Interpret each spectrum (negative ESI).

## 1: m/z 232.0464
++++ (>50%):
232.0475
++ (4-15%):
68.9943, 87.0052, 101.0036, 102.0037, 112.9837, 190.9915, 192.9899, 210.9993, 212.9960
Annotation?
Unassigned. RT = 643 s Collision energy 30.

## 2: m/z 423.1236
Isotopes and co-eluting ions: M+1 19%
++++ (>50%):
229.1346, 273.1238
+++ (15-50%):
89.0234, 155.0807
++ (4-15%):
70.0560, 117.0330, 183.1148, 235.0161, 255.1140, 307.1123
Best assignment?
Unknown. RT = 658 s Collision energy 30.

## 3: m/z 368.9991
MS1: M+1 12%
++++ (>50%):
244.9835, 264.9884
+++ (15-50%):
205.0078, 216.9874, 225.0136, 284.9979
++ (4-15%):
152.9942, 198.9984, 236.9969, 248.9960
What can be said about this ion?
Formula candidates: C16H8ClF2O6- 0.19. RT = 684 s Collision energy 30.

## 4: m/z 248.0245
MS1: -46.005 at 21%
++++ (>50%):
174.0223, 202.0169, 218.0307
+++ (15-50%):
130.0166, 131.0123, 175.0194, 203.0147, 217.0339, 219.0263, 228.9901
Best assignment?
Losses from the precursor: CH2O2 to 202.0169, C2H2O3 to 174.0223. RT = 688 s Collision energy 30.

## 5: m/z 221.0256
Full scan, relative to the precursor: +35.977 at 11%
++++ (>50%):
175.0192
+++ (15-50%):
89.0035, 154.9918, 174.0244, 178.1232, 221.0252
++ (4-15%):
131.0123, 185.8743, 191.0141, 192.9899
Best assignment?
Losses from the precursor: CH2O to 191.0141, CH2O2 to 175.0192. RT = 693 s Collision energy 30.

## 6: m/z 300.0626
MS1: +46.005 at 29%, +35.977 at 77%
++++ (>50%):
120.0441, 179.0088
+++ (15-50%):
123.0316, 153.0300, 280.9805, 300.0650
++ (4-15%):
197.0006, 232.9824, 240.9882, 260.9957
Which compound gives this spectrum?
Losses from the precursor: C3H9N to 240.9882. RT = 693 s Collision energy 30.

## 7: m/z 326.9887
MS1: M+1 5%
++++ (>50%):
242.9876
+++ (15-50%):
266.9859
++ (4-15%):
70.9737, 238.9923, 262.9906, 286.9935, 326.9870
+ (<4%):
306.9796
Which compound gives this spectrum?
Formula candidates: C14H6ClF2O5- 0.18. RT = 720 s Collision energy 30.

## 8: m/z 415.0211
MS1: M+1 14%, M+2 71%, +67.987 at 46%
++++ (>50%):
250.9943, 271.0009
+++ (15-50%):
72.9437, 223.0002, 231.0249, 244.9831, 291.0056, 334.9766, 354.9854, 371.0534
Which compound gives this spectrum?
Formula candidates: C16H10F3N2O6S- 0.09. RT = 726 s Collision energy 30.

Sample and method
Sample origin: Homo sapiens
Acquired on: Agilent 6545 QTOF
This injection: strain: MDA-MB-231; material: breast cancer cells; genotype: KDM2B knockdown (shKDM2B); extract: 80% methanol; chromatography: Reversed phase; Agilent InfityLab Poroshell 120 SB-C18 (100 x 2.1mm, 2.7um)
Study: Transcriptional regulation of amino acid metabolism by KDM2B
